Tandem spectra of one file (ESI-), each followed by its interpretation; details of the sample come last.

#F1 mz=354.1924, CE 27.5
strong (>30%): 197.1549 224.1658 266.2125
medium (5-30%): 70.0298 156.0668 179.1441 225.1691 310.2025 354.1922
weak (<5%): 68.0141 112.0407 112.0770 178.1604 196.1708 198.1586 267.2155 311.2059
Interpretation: Ranked ion formulas (unconfirmed): C18H28NO6- (score 0.64, explains 86%). If right, neutral C18H29NO6, [M-H]-. Assuming C18H28NO6-: peaks explained: 310.2025 C17H28NO4-, 266.2125 C16H28NO2-, 224.1658 C13H22NO2-, 197.1549 C12H21O2-, 179.1441 C12H19O-, 156.0668 C7H10NO3-, 112.0770 C6H10NO-, 112.0407 C5H6NO2-, 70.0298 C3H4NO-. Neutral losses: CO2 to 310.2025.

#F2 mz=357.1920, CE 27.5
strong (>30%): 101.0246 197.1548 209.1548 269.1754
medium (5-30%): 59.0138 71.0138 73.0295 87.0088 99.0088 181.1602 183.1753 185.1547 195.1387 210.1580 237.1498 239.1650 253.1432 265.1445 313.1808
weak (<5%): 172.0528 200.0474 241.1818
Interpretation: Ranked ion formulas (unconfirmed): C18H29O7- (score 0.86, explains 87%); C19H25N4O3- (score 0.13, explains 96%). If right, neutral C18H30O7, [M-H]-. Assuming C18H29O7-: fragment formulas: 269.1754 C15H25O4-, 265.1445 C15H21O4-, 241.1818 C14H25O3-, 239.1650 C14H23O3-, 237.1498 C14H21O3-, 209.1548 C13H21O2-, 197.1548 C12H21O2-, 195.1387 C12H19O2-, 185.1547 C11H21O2-, 183.1753 C12H23O-, 181.1602 C12H21O-, 101.0246 C4H5O3-, 99.0088 C4H3O3-, 87.0088 C3H3O3-, 73.0295 C3H5O2-, 71.0138 C3H3O2-, 59.0138 C2H3O2-.

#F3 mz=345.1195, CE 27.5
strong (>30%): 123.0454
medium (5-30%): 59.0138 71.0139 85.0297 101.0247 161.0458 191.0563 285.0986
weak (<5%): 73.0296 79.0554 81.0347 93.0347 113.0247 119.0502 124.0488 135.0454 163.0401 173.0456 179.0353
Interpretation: [M+CH3COO]- of C13H18O7; probably Cc1cc(O)cc(OC2OC(CO)C(O)C(O)C2O)c1 or a near isomer.
Candidates for C13H18O7 [M+CH3COO]-, with the chance of each: Cc1cc(O)cc(OC2OC(CO)C(O)C(O)C2O)c1 (0.46); other (0.54)
Fragment ions: m/z 285.0986 C13H17O7-; m/z 191.0563 C7H11O6-; m/z 161.0458 C6H9O5-; m/z 123.0454 C7H7O2-; m/z 113.0247 C5H5O3-; m/z 101.0247 C4H5O3-; m/z 85.0297 C4H5O2-; m/z 71.0139 C3H3O2-; m/z 59.0138 C2H3O2-

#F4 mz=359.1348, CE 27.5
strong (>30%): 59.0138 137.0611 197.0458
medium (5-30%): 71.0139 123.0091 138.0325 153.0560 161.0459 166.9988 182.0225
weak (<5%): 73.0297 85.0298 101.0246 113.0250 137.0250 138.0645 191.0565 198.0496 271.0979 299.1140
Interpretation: [M+CH3COO]- of C14H20O7; a weak lead is OCCc1ccc(OC2OC(CO)C(O)C(O)C2O)cc1 or something close to it.
Candidates for C14H20O7 [M+CH3COO]-, with the chance of each: OCCc1ccc(OC2OC(CO)C(O)C(O)C2O)cc1 (0.66); other (0.34)
Fragment ions: m/z 197.0458 C9H9O5-; m/z 182.0225 C8H6O5-•; m/z 161.0459 C6H9O5-; m/z 153.0560 C8H9O3-; m/z 138.0325 C7H6O3-•; m/z 137.0611 C8H9O2-; m/z 71.0139 C3H3O2-; m/z 59.0138 C2H3O2-

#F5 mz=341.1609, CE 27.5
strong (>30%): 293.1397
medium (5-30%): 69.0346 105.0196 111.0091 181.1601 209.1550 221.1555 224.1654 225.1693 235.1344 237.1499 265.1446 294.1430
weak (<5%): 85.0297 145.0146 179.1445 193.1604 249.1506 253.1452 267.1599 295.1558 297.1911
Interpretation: Ion formula probably C17H25O7-.
Fragment ions: m/z 295.1558 C16H23O5-; m/z 293.1397 C16H21O5-; m/z 267.1599 C15H23O4-; m/z 265.1446 C15H21O4-; m/z 253.1452 C14H21O4-; m/z 237.1499 C14H21O3-; m/z 235.1344 C14H19O3-; m/z 221.1555 C14H21O2-; m/z 209.1550 C13H21O2-; m/z 181.1601 C12H21O-; m/z 111.0091 C5H3O3-; m/z 105.0196 C3H5O4-; m/z 85.0297 C4H5O2-; m/z 69.0346 C4H5O-

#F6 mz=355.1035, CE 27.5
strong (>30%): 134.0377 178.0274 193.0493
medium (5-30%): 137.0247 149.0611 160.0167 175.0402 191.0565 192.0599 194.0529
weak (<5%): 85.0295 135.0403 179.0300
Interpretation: Ion formula C16H19O9-; adduct and structure open. Likely class: Cinnamic acids and derivatives.
Fragment ions: m/z 191.0565 C7H11O6-; m/z 178.0274 C9H6O4-•; m/z 175.0402 C10H7O3-; m/z 149.0611 C9H9O2-; m/z 137.0247 C7H5O3-; m/z 134.0377 C8H6O2-•

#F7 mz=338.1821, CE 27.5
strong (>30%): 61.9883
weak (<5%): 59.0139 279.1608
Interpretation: Ranked ion formulas (unconfirmed): C14H28NO8- (score 0.75, explains 83%).

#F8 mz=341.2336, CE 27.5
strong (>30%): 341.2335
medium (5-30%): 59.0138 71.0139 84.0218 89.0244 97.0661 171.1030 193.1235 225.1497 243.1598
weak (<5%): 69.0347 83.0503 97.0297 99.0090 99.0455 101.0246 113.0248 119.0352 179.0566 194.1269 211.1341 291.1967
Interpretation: Tentatively the lipid FA 18:2;O3 methyl ester (C19H34O5, [M-H]-).
Fragment ions: m/z 341.2335 C19H33O5- (precursor); m/z 291.1967 C18H27O3-; m/z 243.1598 C13H23O4-; m/z 225.1497 C13H21O3-; m/z 211.1341 C12H19O3-; m/z 193.1235 C12H17O2-; m/z 171.1030 C9H15O3-; m/z 119.0352 C4H7O4-; m/z 113.0248 C5H5O3-; m/z 101.0246 C4H5O3-; m/z 99.0455 C5H7O2-; m/z 99.0090 C4H3O3-; m/z 97.0661 C6H9O-; m/z 97.0297 C5H5O2-; m/z 89.0244 C3H5O3-; m/z 83.0503 C5H7O-; m/z 71.0139 C3H3O2-; m/z 69.0347 C4H5O-; m/z 59.0138 C2H3O2-

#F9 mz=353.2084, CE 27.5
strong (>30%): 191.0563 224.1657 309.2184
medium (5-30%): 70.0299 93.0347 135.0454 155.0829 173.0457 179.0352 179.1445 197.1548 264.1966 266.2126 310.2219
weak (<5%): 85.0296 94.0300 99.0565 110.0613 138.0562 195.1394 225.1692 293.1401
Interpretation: Neutral losses: CO2 to 309.2184, C5H7NO3 to 224.1657. Small ions: 155.0829 C7H11N2O2-, 93.0347 C6H5O-, 70.0299 C3H4NO-.

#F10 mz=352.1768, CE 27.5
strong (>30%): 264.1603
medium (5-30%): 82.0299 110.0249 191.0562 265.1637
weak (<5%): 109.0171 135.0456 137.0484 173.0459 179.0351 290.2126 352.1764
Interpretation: Ranked ion formulas (unconfirmed): C18H26NO6- (score 0.62, explains 86%). If right, neutral C18H27NO6, [M-H]-. Assuming C18H26NO6-: fragments: 264.1603 C15H22NO3-, 191.0562 C7H11O6-, 110.0249 C5H4NO2-, 82.0299 C4H4NO-.

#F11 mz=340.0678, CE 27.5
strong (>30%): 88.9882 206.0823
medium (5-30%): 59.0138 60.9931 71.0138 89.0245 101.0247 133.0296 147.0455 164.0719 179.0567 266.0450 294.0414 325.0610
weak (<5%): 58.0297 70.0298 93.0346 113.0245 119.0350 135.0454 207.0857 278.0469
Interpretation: Ranked ion formulas (unconfirmed): C14H14NO9- (score 0.58, explains 85%); C15H18NO4S2- (score 0.32, explains 89%). If right, neutral C14H15NO9, [M-H]-. Assuming C14H14NO9-: fragments: 206.0823 C11H12NO3-, 164.0719 C9H10NO2-, 147.0455 C9H7O2-, 135.0454 C8H7O2-, 133.0296 C8H5O2-, 101.0247 C4H5O3-, 89.0245 C3H5O3-, 88.9882 C2HO4-, 71.0138 C3H3O2-, 60.9931 CHO3-, 59.0138 C2H3O2-, 58.0297 C2H4NO-.

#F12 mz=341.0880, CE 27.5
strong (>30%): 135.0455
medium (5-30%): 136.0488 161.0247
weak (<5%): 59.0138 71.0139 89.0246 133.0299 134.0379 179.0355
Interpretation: [M-H]- of C15H18O9; probably Caffeic acid 3-glucoside, O=C(O)C=Cc1ccc(O)c(OC2OC(CO)C(O)C(O)C2O)c1 or a near isomer. Likely class: Organooxygen compounds.
Candidates for C15H18O9 [M-H]-, with the chance of each: Glucocaffeic acid, O=C(O)C=Cc1ccc(OC2OC(CO)C(O)C(O)C2O)c(O)c1 (0.10); Caffeic acid hexoside, O=C(C=Cc1ccc(O)c(O)c1)OC1OC(CO)C(O)C(O)C1O (0.10); Caffeic acid 3-glucoside, O=C(O)C=Cc1ccc(O)c(OC2OC(CO)C(O)C(O)C2O)c1 (0.06); other (0.74)
Fragment ions: m/z 179.0355 C9H7O4-; m/z 161.0247 C9H5O3-; m/z 135.0455 C8H7O2-

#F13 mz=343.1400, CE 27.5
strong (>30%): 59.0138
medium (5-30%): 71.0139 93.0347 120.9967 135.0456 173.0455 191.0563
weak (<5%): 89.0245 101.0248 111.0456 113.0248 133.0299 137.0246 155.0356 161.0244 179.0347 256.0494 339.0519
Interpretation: Likely formula C16H24O8 ([M-H]-, ion C16H23O8-).
Fragment ions: m/z 191.0563 C7H11O6-; m/z 173.0455 C7H9O5-; m/z 135.0456 C8H7O2-; m/z 93.0347 C6H5O-; m/z 89.0245 C3H5O3-; m/z 71.0139 C3H3O2-; m/z 59.0138 C2H3O2-

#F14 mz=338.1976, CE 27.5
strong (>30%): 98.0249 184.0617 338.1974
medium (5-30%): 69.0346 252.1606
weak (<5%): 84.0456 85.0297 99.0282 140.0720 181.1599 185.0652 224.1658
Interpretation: Ranked ion formulas (unconfirmed): C18H28NO5- (score 0.74, explains 93%). If right, neutral C18H29NO5, [M-H]-. Assuming C18H28NO5-: assigned ions: 252.1606 C14H22NO3-, 184.0617 C8H10NO4-, 98.0249 C4H4NO2-, 85.0297 C4H5O2-, 69.0346 C4H5O-.

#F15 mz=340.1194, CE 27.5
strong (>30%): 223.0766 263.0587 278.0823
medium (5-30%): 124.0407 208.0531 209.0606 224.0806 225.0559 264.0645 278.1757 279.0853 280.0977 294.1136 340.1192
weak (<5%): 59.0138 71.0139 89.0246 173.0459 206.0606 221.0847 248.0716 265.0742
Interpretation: Ion formula probably C19H18NO5-.
Fragment ions: m/z 340.1192 C19H18NO5- (precursor); m/z 294.1136 C18H16NO3-; m/z 280.0977 C17H14NO3-; m/z 278.0823 C17H12NO3-; m/z 263.0587 C16H9NO3-•; m/z 248.0716 C16H10NO2-; m/z 225.0559 C14H9O3-; m/z 223.0766 C15H11O2-; m/z 209.0606 C14H9O2-; m/z 208.0531 C14H8O2-•; m/z 206.0606 C14H8NO-; m/z 124.0407 C6H6NO2-

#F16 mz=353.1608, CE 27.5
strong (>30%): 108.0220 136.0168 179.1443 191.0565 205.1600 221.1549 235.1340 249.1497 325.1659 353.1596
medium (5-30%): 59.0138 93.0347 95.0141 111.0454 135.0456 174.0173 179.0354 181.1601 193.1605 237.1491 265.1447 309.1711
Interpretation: Ion formula probably C18H25O7-.
Fragment ions: m/z 353.1596 C18H25O7- (precursor); m/z 325.1659 C17H25O6-; m/z 309.1711 C17H25O5-; m/z 265.1447 C15H21O4-; m/z 249.1497 C15H21O3-; m/z 237.1491 C14H21O3-; m/z 235.1340 C14H19O3-; m/z 221.1549 C14H21O2-; m/z 205.1600 C14H21O-; m/z 193.1605 C13H21O-; m/z 191.0565 C7H11O6-; m/z 181.1601 C12H21O-; m/z 179.1443 C12H19O-; m/z 179.0354 C9H7O4-; m/z 174.0173 C6H6O6-•; m/z 136.0168 C7H4O3-•; m/z 135.0456 C8H7O2-; m/z 111.0454 C6H7O2-; m/z 108.0220 C6H4O2-•; m/z 95.0141 C5H3O2-; m/z 93.0347 C6H5O-; m/z 59.0138 C2H3O2-

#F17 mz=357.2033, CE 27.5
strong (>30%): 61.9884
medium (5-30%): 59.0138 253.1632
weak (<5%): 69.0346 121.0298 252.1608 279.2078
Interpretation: Ranked ion formulas (unconfirmed): C17H29N2O6- (score 0.37, explains 87%). Small ions: 59.0138 C2H3O2-.

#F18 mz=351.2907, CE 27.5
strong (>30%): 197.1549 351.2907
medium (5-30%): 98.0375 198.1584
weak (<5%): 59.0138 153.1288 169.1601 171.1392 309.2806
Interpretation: Ion formula probably C22H39O3-.
Fragment ions: m/z 351.2907 C22H39O3- (precursor); m/z 197.1549 C12H21O2-; m/z 153.1288 C10H17O-

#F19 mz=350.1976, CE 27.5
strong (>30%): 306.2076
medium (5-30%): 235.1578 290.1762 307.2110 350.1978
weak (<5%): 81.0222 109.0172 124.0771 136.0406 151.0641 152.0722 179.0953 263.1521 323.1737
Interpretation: Ion formula probably C19H28NO5-.
Fragment ions: m/z 350.1978 C19H28NO5- (precursor); m/z 306.2076 C18H28NO3-; m/z 290.1762 C17H24NO3-; m/z 235.1578 C14H21NO2-•

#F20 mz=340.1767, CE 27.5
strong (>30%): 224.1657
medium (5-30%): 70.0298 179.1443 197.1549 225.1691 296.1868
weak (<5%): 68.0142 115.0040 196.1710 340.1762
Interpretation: Ranked ion formulas (unconfirmed): C17H26NO6- (score 0.84, explains 85%). If right, neutral C17H27NO6, [M-H]-. Assuming C17H26NO6-: assigned ions: 296.1868 C16H26NO4-, 224.1657 C13H22NO2-, 197.1549 C12H21O2-, 179.1443 C12H19O-, 70.0298 C3H4NO-. Neutral losses: CO2 to 296.1868.

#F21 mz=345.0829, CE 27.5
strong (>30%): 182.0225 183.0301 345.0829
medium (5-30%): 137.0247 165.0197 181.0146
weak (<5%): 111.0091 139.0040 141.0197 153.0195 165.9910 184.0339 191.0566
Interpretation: [M-H]- of C14H18O10; a weak lead is CC(=O)c1c(O)cc(O)c(O)c1OC1OC(CO)C(O)C(O)C1O or something close to it. Likely class: Organooxygen compounds.
Candidates for C14H18O10 [M-H]-, with the chance of each: CC(=O)c1c(O)cc(O)c(O)c1OC1OC(CO)C(O)C(O)C1O (0.14); CC(=O)c1c(O)cc(O)c(OC2OC(CO)C(O)C(O)C2O)c1O (0.09); CC(=O)c1c(OC2OC(CO)C(O)C(O)C2O)cc(O)c(O)c1O (in silico) (0.04); other (0.73)
Fragment ions: m/z 345.0829 C14H17O10- (precursor); m/z 183.0301 C8H7O5-; m/z 182.0225 C8H6O5-•; m/z 181.0146 C8H5O5-; m/z 165.0197 C8H5O4-; m/z 137.0247 C7H5O3-

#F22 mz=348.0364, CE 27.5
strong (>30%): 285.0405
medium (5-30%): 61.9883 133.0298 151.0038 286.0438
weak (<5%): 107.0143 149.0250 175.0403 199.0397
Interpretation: Ranked ion formulas (unconfirmed): C15H10NO9- (score 0.68, explains 90%); C16H14NO4S2- (score 0.28, explains 90%).

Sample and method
Study organism: Houttuynia cordata
Mass spectrometer: Q Exactive
Dataset: Reference metabolome of Houttuynia cordata, several tissues, redundant spectra removed
